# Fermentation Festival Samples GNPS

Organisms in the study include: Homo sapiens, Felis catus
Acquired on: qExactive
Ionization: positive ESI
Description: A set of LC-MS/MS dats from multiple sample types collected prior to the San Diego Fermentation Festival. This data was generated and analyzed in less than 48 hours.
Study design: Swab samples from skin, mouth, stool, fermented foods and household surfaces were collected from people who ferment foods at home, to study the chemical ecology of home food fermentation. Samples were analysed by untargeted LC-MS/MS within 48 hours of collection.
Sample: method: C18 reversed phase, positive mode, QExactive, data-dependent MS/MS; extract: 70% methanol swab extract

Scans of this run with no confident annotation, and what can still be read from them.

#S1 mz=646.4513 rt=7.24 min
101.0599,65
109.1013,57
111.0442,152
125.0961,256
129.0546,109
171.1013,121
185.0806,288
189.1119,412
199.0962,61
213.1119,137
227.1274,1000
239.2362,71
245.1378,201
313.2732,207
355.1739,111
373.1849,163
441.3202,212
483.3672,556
Fragments with one fitting formula: 171.1013 C9H15O3+, 129.0546 C6H9O3+, 125.0961 C8H13O+, 111.0442 C6H7O2+, 109.1013 C8H13+, 101.0599 C5H9O2+.

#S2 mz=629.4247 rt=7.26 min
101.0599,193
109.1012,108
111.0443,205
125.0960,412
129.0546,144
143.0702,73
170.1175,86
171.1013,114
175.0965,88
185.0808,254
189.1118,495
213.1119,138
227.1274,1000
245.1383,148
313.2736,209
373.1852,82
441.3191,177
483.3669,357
Fragments with one fitting formula: 171.1013 C9H15O3+, 170.1175 C9H16NO2+, 143.0702 C7H11O3+, 129.0546 C6H9O3+, 125.0960 C8H13O+, 111.0443 C6H7O2+, 109.1012 C8H13+, 101.0599 C5H9O2+.

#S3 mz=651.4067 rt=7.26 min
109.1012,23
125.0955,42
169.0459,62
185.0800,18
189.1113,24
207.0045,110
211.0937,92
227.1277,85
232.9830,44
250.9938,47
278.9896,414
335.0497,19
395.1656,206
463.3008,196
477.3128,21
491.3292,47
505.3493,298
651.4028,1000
Fragments with one fitting formula: 109.1012 C8H13+.

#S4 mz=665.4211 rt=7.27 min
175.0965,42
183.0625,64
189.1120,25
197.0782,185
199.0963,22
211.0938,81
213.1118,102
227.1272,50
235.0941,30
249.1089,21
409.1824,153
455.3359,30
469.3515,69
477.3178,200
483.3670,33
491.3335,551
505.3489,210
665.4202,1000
Unknown.

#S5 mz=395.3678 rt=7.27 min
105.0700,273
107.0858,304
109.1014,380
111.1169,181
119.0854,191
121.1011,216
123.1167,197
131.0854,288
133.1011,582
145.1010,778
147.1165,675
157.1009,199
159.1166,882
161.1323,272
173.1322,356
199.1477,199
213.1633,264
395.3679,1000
Fragments with one fitting formula: 173.1322 C13H17+, 161.1323 C12H17+, 159.1166 C12H15+, 157.1009 C12H13+, 147.1165 C11H15+, 145.1010 C11H13+, 133.1011 C10H13+, 131.0854 C10H11+, 123.1167 C9H15+, 121.1011 C9H13+, 119.0854 C9H11+, 111.1169 C8H15+, 109.1014 C8H13+, 107.0858 C8H11+, 105.0700 C8H9+.

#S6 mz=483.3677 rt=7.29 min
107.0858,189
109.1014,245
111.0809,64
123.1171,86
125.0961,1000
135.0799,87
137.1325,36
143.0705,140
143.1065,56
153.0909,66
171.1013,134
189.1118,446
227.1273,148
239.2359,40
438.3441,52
Fragments with one fitting formula: 171.1013 C9H15O3+, 143.1065 C8H15O2+, 143.0705 C7H11O3+, 125.0961 C8H13O+, 123.1171 C9H15+, 111.0809 C7H11O+, 109.1014 C8H13+, 107.0858 C8H11+.

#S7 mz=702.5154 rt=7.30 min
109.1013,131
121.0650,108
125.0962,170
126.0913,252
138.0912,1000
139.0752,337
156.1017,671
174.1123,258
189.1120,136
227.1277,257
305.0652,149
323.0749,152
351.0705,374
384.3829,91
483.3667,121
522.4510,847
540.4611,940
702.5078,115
Fragments with one fitting formula: 174.1123 C8H16NO3+, 156.1017 C8H14NO2+, 138.0912 C8H12NO+, 126.0913 C7H12NO+, 125.0962 C8H13O+, 121.0650 C8H9O+, 109.1013 C8H13+.

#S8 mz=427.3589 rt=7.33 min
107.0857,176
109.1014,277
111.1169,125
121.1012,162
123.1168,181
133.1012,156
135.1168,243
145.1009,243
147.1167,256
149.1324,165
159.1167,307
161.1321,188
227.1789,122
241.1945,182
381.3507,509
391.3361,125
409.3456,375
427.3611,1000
Fragments with one fitting formula: 161.1321 C12H17+, 159.1167 C12H15+, 149.1324 C11H17+, 147.1167 C11H15+, 145.1009 C11H13+, 135.1168 C10H15+, 133.1012 C10H13+, 123.1168 C9H15+, 121.1012 C9H13+, 111.1169 C8H15+, 109.1014 C8H13+, 107.0857 C8H11+.
